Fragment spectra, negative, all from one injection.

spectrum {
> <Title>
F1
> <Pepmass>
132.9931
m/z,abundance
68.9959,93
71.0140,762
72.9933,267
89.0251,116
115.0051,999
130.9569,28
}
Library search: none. Formula: undetermined. Fragments with one fitting formula: 71.0140 C3H3O2-. The spectrum may be mixed. Retention 14.7 min. Energy setting: 53.

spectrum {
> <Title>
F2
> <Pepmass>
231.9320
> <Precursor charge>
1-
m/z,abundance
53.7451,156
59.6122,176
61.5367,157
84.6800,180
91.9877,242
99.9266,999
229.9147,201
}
Likely inorganic or metal-containing ion. A better scan would help confirm this. Confidence 0.78. Retention 14.8 min. Energy setting: 53.

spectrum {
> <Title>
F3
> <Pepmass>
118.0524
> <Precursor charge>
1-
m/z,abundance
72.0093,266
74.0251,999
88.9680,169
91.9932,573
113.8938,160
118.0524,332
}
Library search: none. Formula: undetermined. Fragments with one fitting formula: 74.0251 C2H4NO2-, 72.0093 C2H2NO2-. Often a marker: 74.0251 (glycinate); isomers are possible. Retention 15.0 min. Energy setting: 53.

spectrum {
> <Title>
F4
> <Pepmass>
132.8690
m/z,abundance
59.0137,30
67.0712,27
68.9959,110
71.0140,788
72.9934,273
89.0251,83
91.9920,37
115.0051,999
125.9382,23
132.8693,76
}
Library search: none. Formula: undetermined. The spectrum may be mixed. Retention 14.8 min. Energy setting: 53.

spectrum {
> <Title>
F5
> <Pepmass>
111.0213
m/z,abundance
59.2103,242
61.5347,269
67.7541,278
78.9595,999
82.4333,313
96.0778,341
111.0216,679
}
Likely inorganic or metal-containing ion. A better scan would help confirm this. Confidence 0.78. Retention 15.1 min. Energy setting: 53.

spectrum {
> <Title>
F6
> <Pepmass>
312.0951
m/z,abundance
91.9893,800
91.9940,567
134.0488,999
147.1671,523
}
The ion is C11H14N5O6-. A better scan would help confirm this. Retention 15.2 min. Energy setting: 53.

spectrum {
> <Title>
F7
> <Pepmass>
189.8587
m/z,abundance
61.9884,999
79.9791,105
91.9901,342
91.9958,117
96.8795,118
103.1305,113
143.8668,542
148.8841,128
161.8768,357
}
Likely inorganic or metal-containing ion. A better scan would help confirm this. Confidence 0.78. Retention 15.2 min. Energy setting: 53.

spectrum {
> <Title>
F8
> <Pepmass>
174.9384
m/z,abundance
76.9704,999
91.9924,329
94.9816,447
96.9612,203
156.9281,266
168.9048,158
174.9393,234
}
Likely inorganic or metal-containing ion. Confidence 0.80. Retention 15.1 min. Energy setting: 53.

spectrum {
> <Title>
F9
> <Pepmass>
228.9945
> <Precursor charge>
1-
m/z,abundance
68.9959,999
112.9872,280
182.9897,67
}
Ion formula probably C4H3F6O4-. Confidence 0.84. Retention 15.1 min. Energy setting: 53.
Peak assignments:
  182.9897 = C3HF6O2- (CH2O2 lost)
  68.9959 = CF3-

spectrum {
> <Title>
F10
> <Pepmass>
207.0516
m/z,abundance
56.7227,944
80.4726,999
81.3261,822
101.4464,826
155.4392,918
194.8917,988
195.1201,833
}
Ion formula probably C7H11O7-. A better scan would help confirm this. Much of the strong signal is not assigned to this ion. Retention 15.1 min. Energy setting: 53.

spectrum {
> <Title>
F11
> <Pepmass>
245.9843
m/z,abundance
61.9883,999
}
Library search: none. Candidate ion formulas, none certain: C4H9NO7PS- (78% of fragment height). Retention 15.0 min. Energy setting: 53.

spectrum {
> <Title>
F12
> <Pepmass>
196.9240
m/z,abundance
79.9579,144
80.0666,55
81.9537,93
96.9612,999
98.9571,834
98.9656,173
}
Likely inorganic or metal-containing ion. Confidence 0.80. Retention 15.0 min. Energy setting: 53.

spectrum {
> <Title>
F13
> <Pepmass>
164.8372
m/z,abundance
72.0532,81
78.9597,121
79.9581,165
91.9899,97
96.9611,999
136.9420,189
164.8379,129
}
Likely inorganic or metal-containing ion. Confidence 0.80. The spectrum may be mixed. Retention 15.2 min. Energy setting: 53.

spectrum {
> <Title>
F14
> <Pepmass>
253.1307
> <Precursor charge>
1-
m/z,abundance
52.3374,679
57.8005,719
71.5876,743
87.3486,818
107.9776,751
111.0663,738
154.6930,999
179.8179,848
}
Ion formula probably C11H17N4O3-. A better scan would help confirm this. Much of the strong signal is not assigned to this ion. Retention 14.8 min. Energy setting: 53.

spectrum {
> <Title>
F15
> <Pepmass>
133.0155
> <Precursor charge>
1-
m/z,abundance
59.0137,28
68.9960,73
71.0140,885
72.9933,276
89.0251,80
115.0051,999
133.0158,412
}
Ion formula probably C5HN4O-. A better scan would help confirm this. Retention 14.7 min. Energy setting: 53.

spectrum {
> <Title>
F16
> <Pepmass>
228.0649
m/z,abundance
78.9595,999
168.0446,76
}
[M+HCOO]- of C5H14NO4P, probably Phosphocholine, C[N+](C)(C)CCOP(=O)([O-])O. Confidence 0.86. Retention 14.9 min. Energy setting: 53.
Peak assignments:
  78.9595 = O3P- metaphosphate
Ranked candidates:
  Phosphocholine, C[N+](C)(C)CCOP(=O)([O-])O as [M+HCOO]- (86%)
  Demanyl phosphate, CN(C)CCOP(=O)(O)O as [M+CH3COO]- (3%)
  none of these (11%)

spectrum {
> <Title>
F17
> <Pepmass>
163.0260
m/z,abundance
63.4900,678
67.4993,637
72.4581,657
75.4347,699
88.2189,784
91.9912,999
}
Ion formula probably C6H3N4O2-. A better scan would help confirm this. The spectrum may be mixed. Retention 15.2 min. Energy setting: 53.

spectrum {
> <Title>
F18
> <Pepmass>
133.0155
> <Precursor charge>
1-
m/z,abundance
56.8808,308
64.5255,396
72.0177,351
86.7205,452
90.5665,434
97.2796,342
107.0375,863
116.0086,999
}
Ion formula probably C5HN4O-. A better scan would help confirm this. Much of the strong signal is not assigned to this ion. Retention 14.8 min. Energy setting: 53.

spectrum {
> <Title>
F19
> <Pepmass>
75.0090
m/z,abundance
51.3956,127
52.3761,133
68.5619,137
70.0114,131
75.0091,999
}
Ion formula probably C2H3O3-. Possibly formed in the source. Retention 14.9 min. Energy setting: 53.

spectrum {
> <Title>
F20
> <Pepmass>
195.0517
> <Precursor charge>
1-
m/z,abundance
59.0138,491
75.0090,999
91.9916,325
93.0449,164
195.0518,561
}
Ion formula probably C6H11O7-. A better scan would help confirm this. Confidence 0.83. Retention 14.8 min. Energy setting: 53.
Peak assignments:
  195.0518 = C6H11O7- (precursor)
  75.0090 = C2H3O3-
  59.0138 = C2H3O2-

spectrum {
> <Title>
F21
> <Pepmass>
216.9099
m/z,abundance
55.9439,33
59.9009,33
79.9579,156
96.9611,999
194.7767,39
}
Likely inorganic or metal-containing ion. Confidence 0.65. Retention 15.0 min. Energy setting: 53.

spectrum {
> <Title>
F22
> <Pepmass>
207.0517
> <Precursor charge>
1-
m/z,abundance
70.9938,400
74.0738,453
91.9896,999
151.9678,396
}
Ion formula probably C7H11O7-. A better scan would help confirm this. Confidence 0.88. Retention 14.9 min. Energy setting: 53.

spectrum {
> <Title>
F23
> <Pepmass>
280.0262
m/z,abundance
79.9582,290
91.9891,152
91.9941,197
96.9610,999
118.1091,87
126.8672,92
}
Likely inorganic or metal-containing ion. Confidence 0.80. Retention 15.1 min. Energy setting: 53.

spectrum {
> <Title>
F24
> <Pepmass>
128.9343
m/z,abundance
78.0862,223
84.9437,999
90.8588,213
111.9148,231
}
Likely inorganic or metal-containing ion. Confidence 0.65. The spectrum may be mixed. Retention 14.9 min. Energy setting: 53.

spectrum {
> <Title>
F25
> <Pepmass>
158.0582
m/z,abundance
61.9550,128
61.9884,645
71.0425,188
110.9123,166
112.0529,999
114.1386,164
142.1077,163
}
Ion formula probably C3H13NO4P-. A better scan would help confirm this. Retention 14.9 min. Energy setting: 53.

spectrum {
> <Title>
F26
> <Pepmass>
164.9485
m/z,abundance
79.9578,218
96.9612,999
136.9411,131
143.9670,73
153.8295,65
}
Likely inorganic or metal-containing ion. A better scan would help confirm this. Confidence 0.78. Retention 15.1 min. Energy setting: 53.

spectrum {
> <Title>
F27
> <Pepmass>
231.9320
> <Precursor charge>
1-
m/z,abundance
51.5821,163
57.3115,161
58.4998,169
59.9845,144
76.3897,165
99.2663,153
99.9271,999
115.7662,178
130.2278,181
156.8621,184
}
Likely inorganic or metal-containing ion. A better scan would help confirm this. Confidence 0.78. Retention 15.2 min. Energy setting: 53.

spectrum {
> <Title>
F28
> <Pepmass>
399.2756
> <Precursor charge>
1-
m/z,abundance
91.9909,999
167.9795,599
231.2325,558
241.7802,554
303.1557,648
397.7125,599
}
Ion formula probably C22H39O6-. Much of the strong signal is not assigned to this ion. Retention 15.0 min. Energy setting: 53.

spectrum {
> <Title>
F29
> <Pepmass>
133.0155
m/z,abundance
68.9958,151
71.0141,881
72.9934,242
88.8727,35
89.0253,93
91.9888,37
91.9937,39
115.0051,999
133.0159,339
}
Ion formula probably C5HN4O-. A better scan would help confirm this. Retention 15.0 min. Energy setting: 53.

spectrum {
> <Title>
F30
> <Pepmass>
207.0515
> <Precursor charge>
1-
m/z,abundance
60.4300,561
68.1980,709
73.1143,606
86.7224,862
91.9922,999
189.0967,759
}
Ion formula probably C7H11O7-. A better scan would help confirm this. Much of the strong signal is not assigned to this ion. Retention 14.7 min. Energy setting: 53.

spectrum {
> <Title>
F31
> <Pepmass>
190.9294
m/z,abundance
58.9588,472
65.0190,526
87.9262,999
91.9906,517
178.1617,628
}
Likely inorganic or metal-containing ion. A better scan would help confirm this. Confidence 0.78. Retention 15.0 min. Energy setting: 53.

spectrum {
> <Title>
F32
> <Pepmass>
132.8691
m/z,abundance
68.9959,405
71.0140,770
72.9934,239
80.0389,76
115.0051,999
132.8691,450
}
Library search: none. Formula: undetermined. The spectrum may be mixed. Retention 15.2 min. Energy setting: 53.

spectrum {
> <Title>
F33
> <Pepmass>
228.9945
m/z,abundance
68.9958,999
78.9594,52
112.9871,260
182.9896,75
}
Ion formula probably C4H3F6O4-. Confidence 0.84. Retention 14.7 min. Energy setting: 53.
Peak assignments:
  182.9896 = C3HF6O2- (CH2O2 lost)
  68.9958 = CF3-

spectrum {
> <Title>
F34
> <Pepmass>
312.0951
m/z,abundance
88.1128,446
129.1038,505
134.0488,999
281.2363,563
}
[M+HCOO]- of C10H13N5O4; a weak lead is Adenosine, Nc1ncnc2c1ncn2C1OC(CO)C(O)C1O or something close to it. Retention 14.7 min. Energy setting: 53.

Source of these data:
Organism: Mus musculus
MS platform: Thermo Q Exactive Orbitrap
Study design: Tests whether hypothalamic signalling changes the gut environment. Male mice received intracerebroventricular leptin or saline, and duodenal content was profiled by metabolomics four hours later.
Material: duodenum intestinal content
Treatment: vehicle (saline)
Time: 4 h after injection
Run details: chromatography: HILIC; Merck SeQuant ZIC-HILIC (150 x 2.1 mm, 5 µm); treatment group: Vehicle
Study: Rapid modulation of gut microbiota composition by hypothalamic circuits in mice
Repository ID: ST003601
